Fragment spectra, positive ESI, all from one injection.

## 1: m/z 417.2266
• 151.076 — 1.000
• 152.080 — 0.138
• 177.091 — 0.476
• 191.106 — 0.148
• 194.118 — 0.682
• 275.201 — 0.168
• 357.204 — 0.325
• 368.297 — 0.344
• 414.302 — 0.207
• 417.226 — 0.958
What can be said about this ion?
Tentatively CCCCCC(CC(CCc1ccc(OC)c(OC)c1)OC(C)=O)OC(C)=O or a related isomer (C22H34O6, [M+Na]+). Another ion of the same compound would help confirm this. Estimated probability 0.69. Eluted at 7.5 min.
Peak assignments: 417.226: precursor; 357.204: C20H30NaO4+ (loss of C2H4O2); 275.201: C18H27O2+ (loss of C4H7NaO4); 191.106: C12H15O2+; 177.091: C11H13O2+; 151.076: C9H11O2+

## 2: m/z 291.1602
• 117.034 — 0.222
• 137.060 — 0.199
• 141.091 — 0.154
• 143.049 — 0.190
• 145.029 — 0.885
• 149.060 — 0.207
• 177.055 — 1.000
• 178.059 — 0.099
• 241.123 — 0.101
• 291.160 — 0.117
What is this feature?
Likely 1-Dehydro-[6]-gingerdione, CCCCCC(O)=CC(=O)C=Cc1ccc(O)c(OC)c1 (C17H22O4, [M+H]+). Estimated probability 0.74. Eluted at 7.2 min.
Peak assignments: 291.160: precursor; 241.123: C16H17O2+ (loss of CH6O2); 177.055: C10H9O3+ feruloyl acylium; 149.060: C9H9O2+ (piece *C=Cc1ccc(O)c(OC)c1); 145.029: C9H5O2+ (loss of C8H18O2); 143.049: C10H7O+ (loss of C7H16O3); 141.091: C8H13O2+ (piece *C(=O)C=C(O)CCCCC); 117.034: C8H5O+ (loss of C9H18O3)
Chance of each structure for C17H22O4 [M+H]+: 1-Dehydro-[6]-gingerdione, CCCCCC(O)=CC(=O)C=Cc1ccc(O)c(OC)c1 0.74; something else 0.26

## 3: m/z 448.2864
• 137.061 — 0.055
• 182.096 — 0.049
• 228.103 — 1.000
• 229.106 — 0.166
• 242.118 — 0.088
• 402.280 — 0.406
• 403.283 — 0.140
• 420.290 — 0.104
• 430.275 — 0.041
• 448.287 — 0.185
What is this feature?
Best ion formula, uncertain: C29H38NO3+. Estimated probability 0.65. Eluted at 7.6 min.
Peak assignments: 448.287: precursor; 430.275: C29H36NO2+ (loss of H2O); 420.290: C28H38NO2+ (loss of CO); 402.280: C28H36NO+ (loss of CH2O2); 242.118: C15H16NO2+; 228.103: C14H14NO2+; 182.096: C13H12N+

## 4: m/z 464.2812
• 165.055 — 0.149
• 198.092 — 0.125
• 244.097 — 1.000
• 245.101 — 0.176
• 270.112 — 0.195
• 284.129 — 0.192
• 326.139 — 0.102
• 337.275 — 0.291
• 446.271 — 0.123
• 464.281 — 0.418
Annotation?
Best ion formula, uncertain: C29H38NO4+. Estimated probability 0.79. Eluted at 7.4 min.
Peak assignments: 464.281: precursor; 446.271: C29H36NO3+ (loss of H2O); 326.139: C19H20NO4+ (loss of C10H18); 284.129: C17H18NO3+ (loss of C12H20O); 270.112: C16H16NO3+ (loss of C13H22O); 244.097: C14H14NO3+; 198.092: C13H12NO+; 165.055: C9H9O3+

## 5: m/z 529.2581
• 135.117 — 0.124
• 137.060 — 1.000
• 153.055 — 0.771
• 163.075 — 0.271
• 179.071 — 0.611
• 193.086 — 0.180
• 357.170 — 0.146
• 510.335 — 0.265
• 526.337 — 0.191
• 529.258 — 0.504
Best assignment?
By mass alone: 135.117 C10H15+. No confident formula. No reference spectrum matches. Eluted at 7.2 min.

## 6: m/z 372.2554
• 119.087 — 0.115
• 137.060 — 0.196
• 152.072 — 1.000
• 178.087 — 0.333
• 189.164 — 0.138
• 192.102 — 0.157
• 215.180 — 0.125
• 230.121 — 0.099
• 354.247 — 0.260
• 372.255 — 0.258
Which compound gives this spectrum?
Ion C23H34NO3+, likely [M+H]+ of C23H33NO3; structure open. Estimated probability 0.80. Eluted at 7.7 min.
Peak assignments: 372.255: precursor; 215.180: C16H23+ (loss of C7H11NO3); 192.102: C11H14NO2+ (loss of C12H20O); 189.164: C14H21+ (loss of C9H13NO3); 178.087: C10H12NO2+ (loss of C13H22O); 152.072: C8H10NO2+; 119.087: C9H11+

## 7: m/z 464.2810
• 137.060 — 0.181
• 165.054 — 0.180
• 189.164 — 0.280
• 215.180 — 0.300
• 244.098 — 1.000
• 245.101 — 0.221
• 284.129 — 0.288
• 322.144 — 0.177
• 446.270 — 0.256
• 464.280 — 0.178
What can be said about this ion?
Best ion formula, uncertain: C29H38NO4+. Estimated probability 0.79. Eluted at 7.3 min.
Peak assignments: 464.280: precursor; 446.270: C29H36NO3+ (loss of H2O); 322.144: C20H20NO3+ (loss of C9H18O); 284.129: C17H18NO3+ (loss of C12H20O); 244.098: C14H14NO3+; 215.180: C16H23+; 189.164: C14H21+

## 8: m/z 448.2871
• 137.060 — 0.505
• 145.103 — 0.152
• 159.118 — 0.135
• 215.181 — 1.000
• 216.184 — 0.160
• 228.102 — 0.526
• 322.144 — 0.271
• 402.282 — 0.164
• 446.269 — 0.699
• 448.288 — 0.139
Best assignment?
Best ion formula, uncertain: C29H38NO3+. Another ion of the same compound would help confirm this. Estimated probability 0.60. Eluted at 7.6 min.
Peak assignments: 448.288: precursor; 322.144: C20H20NO3+ (loss of C9H18); 228.102: C14H14NO2+; 215.181: C16H23+; 159.118: C12H15+

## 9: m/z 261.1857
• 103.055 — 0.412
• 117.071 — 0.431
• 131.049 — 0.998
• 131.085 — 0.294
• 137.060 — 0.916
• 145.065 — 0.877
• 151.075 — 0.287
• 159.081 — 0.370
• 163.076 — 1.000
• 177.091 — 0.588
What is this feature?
Tentatively Paradol, CCCCCCCC(=O)CCc1ccc(O)c(OC)c1 or a related isomer (C17H26O3, [M+H-H2O]+). Class: Phenols. Estimated probability 0.52. Eluted at 7.1 min.
Peak assignments: 177.091: C11H13O2+ (loss of C6H12); 163.076: C10H11O2+ (loss of C7H14); 159.081: C11H11O+ (loss of C6H14O); 151.075: C9H11O2+ (loss of C8H14); 145.065: C10H9O+ (loss of C7H16O); 131.085: C10H11+ (loss of C7H14O2); 131.049: C9H7O+ (loss of C8H18O); 117.071: C9H9+ (loss of C8H16O2); 103.055: C8H7+ (loss of C9H18O2)
Chance of each structure for C17H26O3 [M+H-H2O]+: Paradol, CCCCCCCC(=O)CCc1ccc(O)c(OC)c1 0.39; something else 0.61

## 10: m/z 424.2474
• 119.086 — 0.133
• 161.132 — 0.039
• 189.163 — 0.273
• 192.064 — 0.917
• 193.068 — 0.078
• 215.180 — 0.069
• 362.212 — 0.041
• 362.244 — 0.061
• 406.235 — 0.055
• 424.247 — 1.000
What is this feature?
Best ion formula, uncertain: C24H35NNaO4+. Estimated probability 0.64. Eluted at 7.2 min.
Peak assignments: 424.247: precursor; 406.235: C24H33NNaO3+ (loss of H2O); 215.180: C16H23+; 192.064: C8H11NNaO3+; 189.163: C14H21+; 161.132: C12H17+; 119.086: C9H11+

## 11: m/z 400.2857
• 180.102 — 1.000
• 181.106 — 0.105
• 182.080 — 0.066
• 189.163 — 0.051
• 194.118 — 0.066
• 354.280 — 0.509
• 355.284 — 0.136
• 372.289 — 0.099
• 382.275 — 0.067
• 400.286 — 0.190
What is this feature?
Best ion formula, uncertain: C25H38NO3+. Estimated probability 0.83. Eluted at 7.4 min.
Peak assignments: 400.286: precursor; 382.275: C25H36NO2+ (loss of H2O); 372.289: C24H38NO2+ (loss of CO); 354.280: C24H36NO+ (loss of CH2O2); 194.118: C11H16NO2+; 180.102: C10H14NO2+

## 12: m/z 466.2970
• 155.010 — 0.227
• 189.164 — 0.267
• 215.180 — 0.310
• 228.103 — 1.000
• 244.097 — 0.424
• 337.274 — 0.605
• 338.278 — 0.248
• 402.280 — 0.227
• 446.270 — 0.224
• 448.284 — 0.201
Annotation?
Best ion formula, uncertain: C29H40NO4+. Estimated probability 0.84. Eluted at 7.6 min.
Peak assignments: 448.284: C29H38NO3+ (loss of H2O); 402.280: C28H36NO+ (loss of CH2O2 + H2O); 244.097: C14H14NO3+; 228.103: C14H14NO2+; 215.180: C16H23+; 189.164: C14H21+
Chance of each structure for C29H39NO4 [M+H]+: Iso-16-deethylindanomycin, CCC(=CC=CC1C=CC2CCCC2C1C(=O)c1ccc[nH]1)C1OC(C(C)C(=O)O)CCC1C 0.15; something else 0.85

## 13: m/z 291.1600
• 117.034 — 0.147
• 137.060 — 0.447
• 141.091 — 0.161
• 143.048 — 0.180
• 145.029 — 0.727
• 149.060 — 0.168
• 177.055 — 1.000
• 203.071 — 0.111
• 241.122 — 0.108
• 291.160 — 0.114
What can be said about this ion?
Likely 1-Dehydro-[6]-gingerdione, CCCCCC(O)=CC(=O)C=Cc1ccc(O)c(OC)c1 (C17H22O4, [M+H]+). Estimated probability 0.74. Eluted at 7.1 min.
Peak assignments: 291.160: precursor; 241.122: C16H17O2+ (loss of CH6O2); 203.071: C12H11O3+ (loss of C5H12O); 177.055: C10H9O3+ feruloyl acylium; 149.060: C9H9O2+ (piece *C=Cc1ccc(O)c(OC)c1); 145.029: C9H5O2+ (loss of C8H18O2); 141.091: C8H13O2+ (piece *C(=O)C=C(O)CCCCC); 117.034: C8H5O+ (loss of C9H18O3)
Chance of each structure for C17H22O4 [M+H]+: 1-Dehydro-[6]-gingerdione, CCCCCC(O)=CC(=O)C=Cc1ccc(O)c(OC)c1 0.74; something else 0.26

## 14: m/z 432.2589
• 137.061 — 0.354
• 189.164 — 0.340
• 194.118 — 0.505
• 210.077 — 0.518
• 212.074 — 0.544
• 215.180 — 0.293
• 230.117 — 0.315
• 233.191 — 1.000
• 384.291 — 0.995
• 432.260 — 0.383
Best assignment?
Formula candidates: C25H38NO3S+ (63% of fragment height). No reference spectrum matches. Eluted at 7.5 min.

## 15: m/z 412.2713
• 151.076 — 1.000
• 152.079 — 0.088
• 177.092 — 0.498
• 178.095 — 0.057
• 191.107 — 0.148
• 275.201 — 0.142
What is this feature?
[M+NH4]+ of C22H34O6; probably CCCCCC(CC(CCc1ccc(OC)c(OC)c1)OC(C)=O)OC(C)=O or a near isomer. Class: Fatty Acyls. Estimated probability 0.76. Eluted at 7.5 min.
Peak assignments: 275.201: C18H27O2+ (loss of C4H11NO4); 191.107: C12H15O2+; 177.092: C11H13O2+; 151.076: C9H11O2+
Chance of each structure for C22H34O6 [M+NH4]+: CCCCCC(CC(CCc1ccc(OC)c(OC)c1)OC(C)=O)OC(C)=O 0.76; something else 0.24

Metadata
Source given for the study: food metagenome
Mass spectrometer: maXis
Preparation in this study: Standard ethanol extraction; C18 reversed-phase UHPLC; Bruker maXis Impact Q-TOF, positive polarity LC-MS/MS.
Material: raw ginger
Extract: ethanol
Method: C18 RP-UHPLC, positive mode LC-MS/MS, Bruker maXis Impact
Dataset: GFOP - Food - Plate2 fruit vegetable
MassIVE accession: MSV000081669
